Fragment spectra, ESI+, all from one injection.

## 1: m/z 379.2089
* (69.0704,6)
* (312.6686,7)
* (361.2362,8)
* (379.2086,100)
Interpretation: Best ion formula, uncertain: C19H32NaO6+. This scan alone may not settle the call. Retention time: 314 s.

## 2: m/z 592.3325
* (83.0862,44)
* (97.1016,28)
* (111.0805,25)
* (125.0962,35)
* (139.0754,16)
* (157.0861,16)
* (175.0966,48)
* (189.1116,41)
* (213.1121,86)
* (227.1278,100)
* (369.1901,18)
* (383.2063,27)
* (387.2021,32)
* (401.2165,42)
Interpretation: Best ion formula, uncertain: C28H50NO12+. Retention time: 313 s.
Peak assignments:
m/z 83.0862 C6H11+
m/z 97.1016 C7H13+
m/z 111.0805 C7H11O+
m/z 125.0962 C8H13O+
m/z 139.0754 C8H11O2+
m/z 157.0861 C8H13O3+
m/z 175.0966 C8H15O4+
m/z 189.1116 C9H17O4+
m/z 213.1121 C11H17O4+
m/z 227.1278 C12H19O4+
m/z 369.1901 C19H29O7+
m/z 383.2063 C20H31O7+
m/z 387.2021 C19H31O8+
m/z 401.2165 C20H33O8+

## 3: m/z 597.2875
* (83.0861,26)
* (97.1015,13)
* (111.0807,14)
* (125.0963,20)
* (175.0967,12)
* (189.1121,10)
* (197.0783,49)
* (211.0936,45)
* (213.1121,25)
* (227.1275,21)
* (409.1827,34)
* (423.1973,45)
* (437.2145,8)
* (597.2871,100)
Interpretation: Best ion formula, uncertain: C28H46NaO12+. Retention time: 313 s.
Peak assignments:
m/z 83.0861 C6H11+
m/z 97.1015 C7H13+
m/z 111.0807 C7H11O+
m/z 125.0963 C8H13O+
m/z 175.0967 C8H15O4+
m/z 189.1121 C9H17O4+
m/z 197.0783 C8H14NaO4+
m/z 211.0936 C9H16NaO4+
m/z 213.1121 C11H17O4+
m/z 227.1275 C12H19O4+
m/z 409.1827 C19H30NaO8+
m/z 437.2145 C21H34NaO8+
m/z 597.2871 C28H46NaO12+ precursor

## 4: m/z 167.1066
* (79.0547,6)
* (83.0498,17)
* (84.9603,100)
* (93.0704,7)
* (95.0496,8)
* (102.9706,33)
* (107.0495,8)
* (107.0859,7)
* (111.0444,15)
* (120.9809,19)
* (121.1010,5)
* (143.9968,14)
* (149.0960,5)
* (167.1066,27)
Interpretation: Ion formula C10H15O2+; adduct and structure open. Some main peaks are unassigned, so the spectrum may be mixed. Retention time: 318 s.

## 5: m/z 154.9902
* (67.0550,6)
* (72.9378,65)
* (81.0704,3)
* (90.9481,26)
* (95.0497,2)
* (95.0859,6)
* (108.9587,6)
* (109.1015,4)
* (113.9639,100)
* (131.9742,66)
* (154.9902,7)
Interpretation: Likely inorganic or metal-containing ion. Confidence 0.80. Retention time: 317 s.

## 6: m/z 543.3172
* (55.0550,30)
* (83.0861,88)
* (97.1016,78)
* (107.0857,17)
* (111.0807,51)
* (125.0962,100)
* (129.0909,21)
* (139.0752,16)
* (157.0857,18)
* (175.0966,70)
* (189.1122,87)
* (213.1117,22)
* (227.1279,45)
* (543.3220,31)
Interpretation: Best ion formula, uncertain: C28H47O10+. Another ion of the same compound would help confirm this. Confidence 0.75. Retention time: 318 s.
Peak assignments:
m/z 55.0550 C4H7+
m/z 83.0861 C6H11+
m/z 97.1016 C7H13+
m/z 107.0857 C8H11+
m/z 111.0807 C7H11O+
m/z 125.0962 C8H13O+
m/z 129.0909 C7H13O2+
m/z 139.0752 C8H11O2+
m/z 157.0857 C8H13O3+
m/z 175.0966 C8H15O4+
m/z 189.1122 C9H17O4+
m/z 213.1117 C11H17O4+
m/z 227.1279 C12H19O4+
m/z 543.3220 C28H47O10+ precursor

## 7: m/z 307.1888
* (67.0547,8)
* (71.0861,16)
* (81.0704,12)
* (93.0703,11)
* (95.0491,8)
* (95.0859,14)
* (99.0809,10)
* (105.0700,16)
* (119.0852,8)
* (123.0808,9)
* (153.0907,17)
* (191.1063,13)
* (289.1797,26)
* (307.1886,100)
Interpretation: Precursor loses H2O to 289.1797. By mass alone: 123.0808 C8H11O+, 119.0852 C9H11+, 105.0700 C8H9+, 99.0809 C6H11O+, 95.0859 C7H11+, 95.0491 C6H7O+, 93.0703 C7H9+, 81.0704 C6H9+, 71.0861 C5H11+, 67.0547 C5H7+. Formula: undetermined. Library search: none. Retention time: 316 s.

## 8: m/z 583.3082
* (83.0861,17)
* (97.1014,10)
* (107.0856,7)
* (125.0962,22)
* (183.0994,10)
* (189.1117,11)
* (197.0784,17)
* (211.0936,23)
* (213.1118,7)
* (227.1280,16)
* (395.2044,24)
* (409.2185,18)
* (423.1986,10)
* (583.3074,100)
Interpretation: Best ion formula, uncertain: C28H48NaO11+. Confidence 0.57. Retention time: 317 s.
Peak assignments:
m/z 83.0861 C6H11+
m/z 97.1014 C7H13+
m/z 107.0856 C8H11+
m/z 125.0962 C8H13O+
m/z 183.0994 C8H16NaO3+
m/z 189.1117 C9H17O4+
m/z 197.0784 C8H14NaO4+
m/z 211.0936 C9H16NaO4+
m/z 213.1118 C11H17O4+
m/z 227.1280 C12H19O4+
m/z 395.2044 C19H32NaO7+
m/z 423.1986 C20H32NaO8+
m/z 583.3074 C28H48NaO11+ precursor

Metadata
Acquired on: Q Exactive
Run type: blank
Method: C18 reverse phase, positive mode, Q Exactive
Project: ONR Primary - Stool and Plasma
Keywords: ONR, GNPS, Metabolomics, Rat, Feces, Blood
